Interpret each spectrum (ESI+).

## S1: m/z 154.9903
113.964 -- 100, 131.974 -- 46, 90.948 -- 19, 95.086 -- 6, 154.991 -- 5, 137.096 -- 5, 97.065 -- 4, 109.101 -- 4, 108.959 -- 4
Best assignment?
Probably not a sample metabolite as such: iron adduct ion, FeC4H7N2O+. RT = 2.2 min

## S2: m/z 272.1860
272.186 -- 100 [precursor], 86.097 -- 86 [C5H12N+ loss of C9H14O4], 123.117 -- 25 [C9H15+ loss of C5H11NO4], 140.144 -- 8 [C9H18N+ loss of C5H8O4], 192.911 -- 7, 115.039 -- 7 [C5H7O3+ loss of C9H19NO], 84.081 -- 7 [C5H10N+ loss of C9H16O4], 81.070 -- 7 [C6H9+ loss of C8H17NO4], 84.960 -- 4, 165.088 -- 3,
248.901 -- 3, 166.092 -- 3, 214.180 -- 2, 266.911 -- 2, 174.900 -- 2, 210.924 -- 2
Which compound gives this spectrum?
Ion C14H26NO4+, likely [M+H]+ of C14H25NO4; structure open. RT = 2.2 min.
Chance of each structure for C14H25NO4 [M+H]+: CC1(C)CC(OC(=O)CCCC(=O)O)CC(C)(C)N1 (13%); not listed (87%)

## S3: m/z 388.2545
89.060 -- 100 [C4H9O2+], 133.086 -- 62 [C6H13O3+], 371.228 -- 26 [C16H35O9+ loss of NH3], 177.112 -- 18 [C8H17O4+], 87.044 -- 4 [C4H7O2+], 283.176 -- 3, 327.200 -- 3
What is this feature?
[M+NH4]+ of C16H34O9, probably Octaethylene glycol, OCCOCCOCCOCCOCCOCCOCCOCCO. RT = 2.3 min.
Chance of each structure for C16H34O9 [M+NH4]+: Octaethylene glycol, OCCOCCOCCOCCOCCOCCOCCOCCO (78%); not listed (22%)

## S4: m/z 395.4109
395.411 -- 100 [precursor], 140.143 -- 62 [C9H18N+], 282.289 -- 13, 166.125 -- 3, 239.249 -- 3 [C15H31N2+ loss of C9H20N2], 109.113 -- 3, 226.128 -- 2, 325.251 -- 2, 84.081 -- 2, 251.201 -- 2
Identity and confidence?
[M+H]+ of C24H50N4, probably HALS: 61260-55-7, CC1(C)CC(NCCCCCCNC2CC(C)(C)NC(C)(C)C2)CC(C)(C)N1. RT = 2.4 min.
Chance of each structure for C24H50N4 [M+H]+: HALS: 61260-55-7, CC1(C)CC(NCCCCCCNC2CC(C)(C)NC(C)(C)C2)CC(C)(C)N1 (73%); CC1NC(C)(C)CC(NCCCCCCNC2CC(C)(C)NC(C)C2C)C1C (5%); not listed (22%)

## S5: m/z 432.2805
89.060 -- 100 [C4H9O2+], 133.086 -- 69 [C6H13O3+], 415.254 -- 22 [C18H39O10+ loss of NH3], 177.112 -- 20 [C8H17O4+], 87.044 -- 5 [C4H7O2+], 221.139 -- 3, 327.202 -- 3, 107.070 -- 2
Annotation?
[M+NH4]+ of C18H38O10, probably Nonaethylene glycol, OCCOCCOCCOCCOCCOCCOCCOCCOCCO. RT = 2.4 min.
Chance of each structure for C18H38O10 [M+NH4]+: Nonaethylene glycol, OCCOCCOCCOCCOCCOCCOCCOCCOCCO (75%); not listed (25%)

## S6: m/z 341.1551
217.081 -- 100 [C6H11N5O4+•], 293.133 -- 59 [C10H18N6NaO3+ loss of CH4O2], 279.118 -- 52 [C9H16N6NaO3+ loss of C2H6O2], 249.107 -- 20 [C8H14N6NaO2+ loss of C3H8O3], 219.097 -- 6 [C7H12N6NaO+ loss of C4H10O4], 341.158 -- 4 [precursor], 311.143 -- 3, 236.847 -- 2
What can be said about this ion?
Best ion formula, uncertain: C11H22N6NaO5+. RT = 2.4 min.
Chance of each structure for C11H22N6O5 [M+Na]+: COCNc1nc(N(CO)COC)nc(N(CO)COC)n1 (35%); not listed (65%)

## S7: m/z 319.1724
163.073 -- 100 [C6H7N6+ loss of C5H16O5], 225.110 -- 46 [C8H13N6O2+ loss of C3H10O3], 195.099 -- 28, 181.083 -- 17, 239.125 -- 8 [C9H15N6O2+ loss of C2H8O3], 151.073 -- 7, 165.088 -- 7 [C6H9N6+ loss of C5H14O5], 177.089 -- 5, 207.099 -- 4, 257.136 -- 3
Which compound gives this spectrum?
[M+H]+ of C11H22N6O5; a weak lead is COCN(CO)c1nc(NCO)nc(N(COC)COC)n1 or something close to it. RT = 2.5 min.
Chance of each structure for C11H22N6O5 [M+H]+: COCN(CO)c1nc(NCO)nc(N(COC)COC)n1 (30%); COCNc1nc(N(CO)COC)nc(N(CO)COC)n1 (24%); not listed (46%)

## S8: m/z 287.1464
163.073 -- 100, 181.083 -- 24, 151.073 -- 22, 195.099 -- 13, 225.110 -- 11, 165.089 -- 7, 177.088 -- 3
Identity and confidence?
Unassigned. RT = 2.5 min

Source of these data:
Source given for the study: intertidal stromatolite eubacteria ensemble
MS platform: Q Exactive
Preparation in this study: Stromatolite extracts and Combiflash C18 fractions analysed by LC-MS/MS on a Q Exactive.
Sample: setting: intertidal pool
Project: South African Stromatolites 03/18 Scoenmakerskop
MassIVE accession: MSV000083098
